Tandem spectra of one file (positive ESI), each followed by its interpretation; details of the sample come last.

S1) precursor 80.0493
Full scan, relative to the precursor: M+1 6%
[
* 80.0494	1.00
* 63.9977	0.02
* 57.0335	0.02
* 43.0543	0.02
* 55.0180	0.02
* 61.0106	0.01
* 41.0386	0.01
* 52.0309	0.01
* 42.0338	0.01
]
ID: Tentative composition C5H6N+. Retention time: 4.5 min. CE 30.

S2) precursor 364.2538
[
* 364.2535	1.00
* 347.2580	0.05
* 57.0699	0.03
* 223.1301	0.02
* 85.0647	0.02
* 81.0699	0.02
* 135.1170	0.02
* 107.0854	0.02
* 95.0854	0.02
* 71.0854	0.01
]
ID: By mass alone: 135.1170 C10H15+, 107.0854 C8H11+, 95.0854 C7H11+, 85.0647 C5H9O+, 81.0699 C6H9+, 71.0854 C5H11+, 57.0699 C4H9+. Formula: undetermined. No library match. Retention time: 4.7 min. CE 30.

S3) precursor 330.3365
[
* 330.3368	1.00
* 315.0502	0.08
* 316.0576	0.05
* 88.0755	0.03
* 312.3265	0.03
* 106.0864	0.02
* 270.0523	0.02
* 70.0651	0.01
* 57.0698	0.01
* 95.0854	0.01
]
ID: Composition C20H44NO2+; not identified further. The spectrum may be mixed. Retention time: 4.5 min. CE 30.

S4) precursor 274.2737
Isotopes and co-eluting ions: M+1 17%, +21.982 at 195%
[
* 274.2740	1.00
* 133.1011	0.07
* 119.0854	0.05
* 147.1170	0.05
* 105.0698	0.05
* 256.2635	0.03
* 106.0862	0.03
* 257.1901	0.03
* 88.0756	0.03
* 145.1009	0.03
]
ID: Composition C16H36NO2+; not identified further. Retention time: 4.6 min. CE 30.

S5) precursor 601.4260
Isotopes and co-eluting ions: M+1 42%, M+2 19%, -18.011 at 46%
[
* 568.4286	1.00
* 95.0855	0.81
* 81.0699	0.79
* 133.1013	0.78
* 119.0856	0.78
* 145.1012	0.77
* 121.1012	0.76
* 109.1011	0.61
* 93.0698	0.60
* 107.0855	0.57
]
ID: Composition C40H57O4+; not identified further. Class: Prenol lipids. Retention time: 4.7 min. CE 30.
Fragment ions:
  81.0699 C6H9+
  93.0698 C7H9+
  95.0855 C7H11+
  107.0855 C8H11+
  109.1011 C8H13+
  119.0856 C9H11+
  121.1012 C9H13+
  133.1013 C10H13+
  145.1012 C11H13+

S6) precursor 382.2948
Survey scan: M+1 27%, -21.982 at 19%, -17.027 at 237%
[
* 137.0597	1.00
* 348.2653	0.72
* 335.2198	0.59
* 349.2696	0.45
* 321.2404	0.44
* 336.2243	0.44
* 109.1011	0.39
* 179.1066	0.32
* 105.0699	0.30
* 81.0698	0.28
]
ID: Ion C22H40NO4+, likely [M+NH4]+ of C22H36O4; structure open. Retention time: 4.5 min. CE 30.
Fragment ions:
  81.0698 C6H9+
  105.0699 C8H9+
  109.1011 C8H13+
  137.0597 C8H9O2+
  179.1066 C11H15O2+
  348.2653 C22H36O3+•

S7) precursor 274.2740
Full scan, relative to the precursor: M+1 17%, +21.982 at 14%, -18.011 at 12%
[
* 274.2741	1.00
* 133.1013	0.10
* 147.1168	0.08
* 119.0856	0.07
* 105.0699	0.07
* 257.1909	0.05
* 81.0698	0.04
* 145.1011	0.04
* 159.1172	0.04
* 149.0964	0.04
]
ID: Composition C16H36NO2+; not identified further. Retention time: 4.7 min. CE 30.

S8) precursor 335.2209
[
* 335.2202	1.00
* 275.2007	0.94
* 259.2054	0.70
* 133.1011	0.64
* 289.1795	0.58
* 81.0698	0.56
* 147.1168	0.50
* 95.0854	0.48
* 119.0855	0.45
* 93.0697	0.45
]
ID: Tentative composition C20H31O4+. The call may need more than this one scan. The spectrum may be mixed. Retention time: 4.5 min. CE 30.
Fragment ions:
  81.0698 C6H9+
  93.0697 C7H9+
  95.0854 C7H11+
  119.0855 C9H11+
  133.1011 C10H13+
  147.1168 C11H15+
  259.2054 C18H27O+ loss of C2H4O3
  275.2007 C18H27O2+ loss of C2H4O2
  289.1795 C18H25O3+ loss of C2H6O
  335.2202 precursor

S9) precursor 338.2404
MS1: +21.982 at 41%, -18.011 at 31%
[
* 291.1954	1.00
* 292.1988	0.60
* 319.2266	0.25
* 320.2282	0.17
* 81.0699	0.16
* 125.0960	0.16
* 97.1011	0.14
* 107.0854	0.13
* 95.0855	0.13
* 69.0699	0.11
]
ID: Composition C20H33O4+; not identified further. The selected precursor is its M+1 isotope peak. Retention time: 4.6 min. CE 30.

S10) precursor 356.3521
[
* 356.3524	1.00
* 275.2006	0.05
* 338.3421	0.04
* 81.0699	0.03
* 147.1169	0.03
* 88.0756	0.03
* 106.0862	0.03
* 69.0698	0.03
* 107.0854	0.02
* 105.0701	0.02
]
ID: Tentative composition C22H46NO2+. The spectrum may be mixed. Retention time: 4.5 min. CE 30.
Fragment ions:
  69.0698 C5H9+
  81.0699 C6H9+
  88.0756 C4H10NO+
  105.0701 C8H9+
  106.0862 C4H12NO2+
  107.0854 C8H11+
  147.1169 C11H15+
  338.3421 C22H44NO+ loss of H2O
  356.3524 precursor

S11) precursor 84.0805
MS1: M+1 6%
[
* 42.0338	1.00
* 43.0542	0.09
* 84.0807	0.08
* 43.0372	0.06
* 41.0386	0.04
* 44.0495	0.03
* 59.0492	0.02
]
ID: Ion C5H10N+, likely [M+H]+ of C5H9N; structure open. Retention time: 4.5 min. CE 30.
Fragment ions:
  41.0386 C3H5+ loss of C2H5N
  42.0338 C2H4N+ loss of C3H6
  43.0542 C3H7+ loss of C2H3N
  84.0807 precursor
Candidates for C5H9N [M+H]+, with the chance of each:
  Isovaleronitrile, CC(C)CC#N: 32%
  other: 68%

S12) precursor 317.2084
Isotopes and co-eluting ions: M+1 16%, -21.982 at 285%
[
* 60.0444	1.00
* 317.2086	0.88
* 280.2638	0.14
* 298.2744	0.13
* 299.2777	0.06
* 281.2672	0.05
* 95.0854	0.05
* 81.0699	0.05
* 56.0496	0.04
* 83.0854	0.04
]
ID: Composition C18H30NaO3+; not identified further. Another ion of the same compound would help confirm this. Retention time: 4.7 min. CE 30.

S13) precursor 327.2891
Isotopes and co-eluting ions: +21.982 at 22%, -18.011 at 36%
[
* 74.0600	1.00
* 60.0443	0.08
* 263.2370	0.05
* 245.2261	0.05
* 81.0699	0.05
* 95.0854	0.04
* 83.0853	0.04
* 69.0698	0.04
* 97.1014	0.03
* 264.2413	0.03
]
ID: Composition C20H39O3+; not identified further. Much of the strong signal is not assigned to this ion. Retention time: 4.7 min. CE 30.

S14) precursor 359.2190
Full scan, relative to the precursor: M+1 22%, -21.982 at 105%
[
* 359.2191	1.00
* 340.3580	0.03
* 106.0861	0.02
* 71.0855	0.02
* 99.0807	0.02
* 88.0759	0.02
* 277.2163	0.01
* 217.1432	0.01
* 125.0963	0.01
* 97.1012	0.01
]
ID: By mass alone: 125.0963 C8H13O+, 106.0861 C4H12NO2+, 99.0807 C6H11O+, 97.1012 C7H13+, 88.0759 C4H10NO+, 71.0855 C5H11+. Formula: undetermined. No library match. Retention time: 4.6 min. CE 30.

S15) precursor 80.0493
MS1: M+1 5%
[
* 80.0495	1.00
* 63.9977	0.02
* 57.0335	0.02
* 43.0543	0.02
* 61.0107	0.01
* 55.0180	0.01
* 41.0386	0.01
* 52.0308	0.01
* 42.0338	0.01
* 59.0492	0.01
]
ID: Tentative composition C5H6N+. Retention time: 4.7 min. CE 30.

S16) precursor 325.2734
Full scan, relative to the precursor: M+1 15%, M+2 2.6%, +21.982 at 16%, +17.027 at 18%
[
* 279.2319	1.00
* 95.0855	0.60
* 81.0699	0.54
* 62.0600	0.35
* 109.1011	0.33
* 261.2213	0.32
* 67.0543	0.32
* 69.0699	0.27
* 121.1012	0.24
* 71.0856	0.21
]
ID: Ion C20H37O3+, likely [M+H]+ of C20H36O3; structure open. Class: Fatty Acyls. Retention time: 4.7 min. CE 30.
Fragment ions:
  67.0543 C5H7+
  69.0699 C5H9+
  71.0856 C5H11+
  81.0699 C6H9+
  95.0855 C7H11+
  109.1011 C8H13+
  121.1012 C9H13+
  261.2213 C18H29O+ loss of C2H8O2
  279.2319 C18H31O2+ loss of C2H6O

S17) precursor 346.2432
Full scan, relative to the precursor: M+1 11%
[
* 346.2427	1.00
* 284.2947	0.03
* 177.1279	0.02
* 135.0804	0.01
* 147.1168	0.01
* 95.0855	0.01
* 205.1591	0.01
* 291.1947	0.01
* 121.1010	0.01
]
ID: By mass alone: 135.0804 C9H11O+, 121.1010 C9H13+, 95.0855 C7H11+. Formula: undetermined. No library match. Retention time: 4.8 min. CE 30.

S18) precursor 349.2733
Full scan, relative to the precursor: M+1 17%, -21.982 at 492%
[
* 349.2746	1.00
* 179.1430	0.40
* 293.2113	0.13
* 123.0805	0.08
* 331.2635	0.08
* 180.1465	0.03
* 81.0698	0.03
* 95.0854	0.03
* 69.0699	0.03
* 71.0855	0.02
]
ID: Ion C22H37O3+, likely [M+H]+ of C22H36O3; structure open. Retention time: 4.7 min. CE 30.
Fragment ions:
  69.0699 C5H9+
  71.0855 C5H11+
  81.0698 C6H9+
  95.0854 C7H11+
  123.0805 C8H11O+
  179.1430 C12H19O+
  293.2113 C18H29O3+ loss of C4H8
  331.2635 C22H35O2+ loss of H2O
  349.2746 precursor
Candidates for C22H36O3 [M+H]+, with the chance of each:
  12,15-Epoxy-13,14-dimethyleicosa-10,12,14-trienoic acid, CCCCCc1oc(C=CCCCCCCCCC(=O)O)c(C)c1C: 38%
  other: 62%

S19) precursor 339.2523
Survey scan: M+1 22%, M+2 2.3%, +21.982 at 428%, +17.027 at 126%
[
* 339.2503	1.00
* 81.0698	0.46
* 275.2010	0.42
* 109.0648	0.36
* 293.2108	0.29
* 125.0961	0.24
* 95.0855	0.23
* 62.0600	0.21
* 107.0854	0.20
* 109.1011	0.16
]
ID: Precursor loses C2H6O to 293.2108. By mass alone: 125.0961 C8H13O+, 109.1011 C8H13+, 109.0648 C7H9O+, 107.0854 C8H11+, 95.0855 C7H11+, 81.0698 C6H9+, 62.0600 C2H8NO+. Formula: undetermined. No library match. Retention time: 4.5 min. CE 30.

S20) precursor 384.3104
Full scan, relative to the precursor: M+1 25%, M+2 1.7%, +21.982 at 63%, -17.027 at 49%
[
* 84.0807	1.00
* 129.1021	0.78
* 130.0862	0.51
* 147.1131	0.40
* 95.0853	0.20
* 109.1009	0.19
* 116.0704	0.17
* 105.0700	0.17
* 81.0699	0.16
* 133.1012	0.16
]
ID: Tentative composition C22H42NO4+. Retention time: 4.6 min. CE 30.
Fragment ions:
  81.0699 C6H9+
  84.0807 C5H10N+
  95.0853 C7H11+
  105.0700 C8H9+
  109.1009 C8H13+
  116.0704 C5H10NO2+
  130.0862 C6H12NO2+
  133.1012 C10H13+

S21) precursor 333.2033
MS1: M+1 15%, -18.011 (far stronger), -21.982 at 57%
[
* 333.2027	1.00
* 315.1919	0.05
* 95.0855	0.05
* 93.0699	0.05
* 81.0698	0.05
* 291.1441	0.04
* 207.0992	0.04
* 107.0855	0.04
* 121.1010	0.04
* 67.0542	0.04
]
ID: Ion C18H30NaO4+, likely [M+Na]+ of C18H30O4; structure open. Retention time: 4.5 min. CE 30.
Fragment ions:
  67.0542 C5H7+
  81.0698 C6H9+
  93.0699 C7H9+
  95.0855 C7H11+
  107.0855 C8H11+
  121.1010 C9H13+
  207.0992 C10H16NaO3+
  315.1919 C18H28NaO3+ loss of H2O
  333.2027 precursor

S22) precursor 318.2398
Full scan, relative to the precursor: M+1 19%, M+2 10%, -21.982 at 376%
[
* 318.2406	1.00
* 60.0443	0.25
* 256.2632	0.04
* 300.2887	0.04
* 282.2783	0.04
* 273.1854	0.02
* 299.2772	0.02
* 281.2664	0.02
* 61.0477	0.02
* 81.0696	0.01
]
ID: A weak lead: FA 18:2;O amide, C18H33NO2, [M+Na]+. Another ion of the same compound would help confirm this. Retention time: 4.5 min. CE 30.
Fragment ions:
  60.0443 C2H6NO+
  81.0696 C6H9+
  318.2406 precursor

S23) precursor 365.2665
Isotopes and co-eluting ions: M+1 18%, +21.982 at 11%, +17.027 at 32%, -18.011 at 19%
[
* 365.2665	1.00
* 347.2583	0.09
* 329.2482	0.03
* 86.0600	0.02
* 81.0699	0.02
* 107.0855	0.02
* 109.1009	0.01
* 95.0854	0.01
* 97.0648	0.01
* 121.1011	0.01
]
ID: Ion C22H37O4+, likely [M+H]+ of C22H36O4; structure open. Retention time: 4.5 min. CE 30.
Fragment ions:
  81.0699 C6H9+
  95.0854 C7H11+
  97.0648 C6H9O+
  107.0855 C8H11+
  109.1009 C8H13+
  121.1011 C9H13+
  329.2482 C22H33O2+ loss of 2 H2O
  347.2583 C22H35O3+ loss of H2O
  365.2665 precursor

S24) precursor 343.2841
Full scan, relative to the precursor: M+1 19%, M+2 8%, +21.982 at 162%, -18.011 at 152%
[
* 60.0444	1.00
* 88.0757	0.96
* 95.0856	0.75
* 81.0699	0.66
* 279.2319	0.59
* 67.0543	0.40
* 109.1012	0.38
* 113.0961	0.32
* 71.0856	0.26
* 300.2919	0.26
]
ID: Composition C20H39O4+; not identified further. Retention time: 4.7 min. CE 30.
Fragment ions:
  67.0543 C5H7+
  71.0856 C5H11+
  81.0699 C6H9+
  95.0856 C7H11+
  109.1012 C8H13+
  113.0961 C7H13O+
  279.2319 C18H31O2+ loss of C2H8O2

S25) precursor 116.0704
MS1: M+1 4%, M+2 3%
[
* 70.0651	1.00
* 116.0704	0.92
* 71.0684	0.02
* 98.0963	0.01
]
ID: Ion C5H10NO2+, likely [M+H]+ of C5H9NO2; structure open. Retention time: 4.6 min. CE 30.
Fragment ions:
  70.0651 C4H8N+ loss of CH2O2
  116.0704 precursor
Candidates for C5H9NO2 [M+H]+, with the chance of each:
  Proline, O=C(O)C1CCCN1: 34%
  Allylglycine, C=CCC(N)C(=O)O: 3%
  2-amino-3-methylbut-3-enoic acid, C=C(C)C(N)C(=O)O: 3%
  other: 60%

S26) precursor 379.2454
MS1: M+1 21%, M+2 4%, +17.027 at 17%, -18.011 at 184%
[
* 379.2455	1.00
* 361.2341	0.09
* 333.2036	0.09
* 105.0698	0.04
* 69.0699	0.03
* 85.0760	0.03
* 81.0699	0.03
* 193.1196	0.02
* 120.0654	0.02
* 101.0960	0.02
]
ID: Tentative composition C20H36NaO5+. Retention time: 4.5 min. CE 30.
Fragment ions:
  69.0699 C5H9+
  81.0699 C6H9+
  101.0960 C6H13O+
  105.0698 C8H9+
  193.1196 C10H18NaO2+
  333.2036 C18H30NaO4+ loss of C2H6O
  361.2341 C20H34NaO4+ loss of H2O
  379.2455 precursor

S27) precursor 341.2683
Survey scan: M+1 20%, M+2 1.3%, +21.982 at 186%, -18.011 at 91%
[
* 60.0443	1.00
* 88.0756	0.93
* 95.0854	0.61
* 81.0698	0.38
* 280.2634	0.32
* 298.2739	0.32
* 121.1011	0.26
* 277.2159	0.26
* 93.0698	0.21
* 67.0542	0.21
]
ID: Ion C20H37O4+, likely [M+H]+ of C20H36O4; structure open. Retention time: 4.6 min. CE 30.
Fragment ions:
  67.0542 C5H7+
  81.0698 C6H9+
  93.0698 C7H9+
  95.0854 C7H11+
  121.1011 C9H13+
  277.2159 C18H29O2+ loss of C2H8O2

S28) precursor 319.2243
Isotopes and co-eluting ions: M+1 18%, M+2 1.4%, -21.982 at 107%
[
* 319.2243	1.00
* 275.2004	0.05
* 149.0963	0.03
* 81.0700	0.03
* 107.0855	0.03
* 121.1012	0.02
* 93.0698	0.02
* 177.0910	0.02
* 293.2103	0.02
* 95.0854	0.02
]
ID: Composition C18H32NaO3+; not identified further. Another ion of the same compound would help confirm this. Retention time: 4.7 min. CE 30.
Fragment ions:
  81.0700 C6H9+
  93.0698 C7H9+
  95.0854 C7H11+
  107.0855 C8H11+
  121.1012 C9H13+
  149.0963 C10H13O+
  319.2243 precursor

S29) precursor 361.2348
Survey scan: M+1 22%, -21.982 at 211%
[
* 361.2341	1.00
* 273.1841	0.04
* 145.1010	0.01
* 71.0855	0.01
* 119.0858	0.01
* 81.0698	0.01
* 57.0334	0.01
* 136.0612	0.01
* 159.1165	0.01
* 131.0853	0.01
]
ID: Composition C20H34NaO4+; not identified further. A better scan would help confirm this. Retention time: 4.7 min. CE 30.
Fragment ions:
  57.0334 C3H5O+
  71.0855 C5H11+
  81.0698 C6H9+
  119.0858 C9H11+
  131.0853 C10H11+
  145.1010 C11H13+
  159.1165 C12H15+
  273.1841 C18H25O2+ loss of C2H9NaO2
  361.2341 precursor

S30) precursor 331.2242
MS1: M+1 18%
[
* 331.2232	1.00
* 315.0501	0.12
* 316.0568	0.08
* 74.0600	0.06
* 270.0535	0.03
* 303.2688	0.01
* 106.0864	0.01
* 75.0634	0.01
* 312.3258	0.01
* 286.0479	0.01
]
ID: Composition C19H32NaO3+; not identified further. Another ion of the same compound would help confirm this. Retention time: 4.7 min. CE 30.

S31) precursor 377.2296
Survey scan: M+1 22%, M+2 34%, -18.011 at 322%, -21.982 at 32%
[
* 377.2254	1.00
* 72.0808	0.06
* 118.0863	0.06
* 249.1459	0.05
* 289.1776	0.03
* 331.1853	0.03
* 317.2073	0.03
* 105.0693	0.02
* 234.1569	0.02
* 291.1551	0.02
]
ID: By mass alone: 118.0863 C5H12NO2+, 105.0693 C8H9+, 72.0808 C4H10N+. Formula: undetermined. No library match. Retention time: 4.6 min. CE 30.

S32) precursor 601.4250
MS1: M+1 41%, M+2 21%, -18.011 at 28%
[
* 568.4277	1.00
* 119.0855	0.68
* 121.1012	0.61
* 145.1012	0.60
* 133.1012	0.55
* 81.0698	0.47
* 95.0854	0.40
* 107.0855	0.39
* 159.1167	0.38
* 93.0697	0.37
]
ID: Composition C40H57O4+; not identified further. Retention time: 4.6 min. CE 30.
Fragment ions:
  81.0698 C6H9+
  93.0697 C7H9+
  95.0854 C7H11+
  107.0855 C8H11+
  119.0855 C9H11+
  121.1012 C9H13+
  133.1012 C10H13+
  145.1012 C11H13+
  159.1167 C12H15+

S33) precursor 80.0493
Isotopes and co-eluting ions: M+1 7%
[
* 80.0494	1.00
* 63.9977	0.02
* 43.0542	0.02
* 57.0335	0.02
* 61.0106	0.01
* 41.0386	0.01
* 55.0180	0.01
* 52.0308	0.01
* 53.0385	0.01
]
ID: Tentative composition C5H6N+. Retention time: 4.6 min. CE 30.

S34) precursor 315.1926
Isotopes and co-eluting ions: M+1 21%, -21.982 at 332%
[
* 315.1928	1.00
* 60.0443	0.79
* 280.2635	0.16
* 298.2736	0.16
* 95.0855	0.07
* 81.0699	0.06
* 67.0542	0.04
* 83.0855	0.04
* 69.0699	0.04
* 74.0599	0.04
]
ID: Composition C18H28NaO3+; not identified further. Another ion of the same compound would help confirm this. Retention time: 4.5 min. CE 30.

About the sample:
Source: Medicago sativa (alfalfa silage)
Acquired on: Thermo Orbitrap Exploris 120
Sample metadata: treatment: no inoculation (water spray control); method: positive mode; material: alfalfa silage; factor: No inoculation; chromatography: Reversed phase; Phenomenex Kinetex HILIC (50 x 2.1 mm, 2.6 μm); sample source: CK Silage
Project: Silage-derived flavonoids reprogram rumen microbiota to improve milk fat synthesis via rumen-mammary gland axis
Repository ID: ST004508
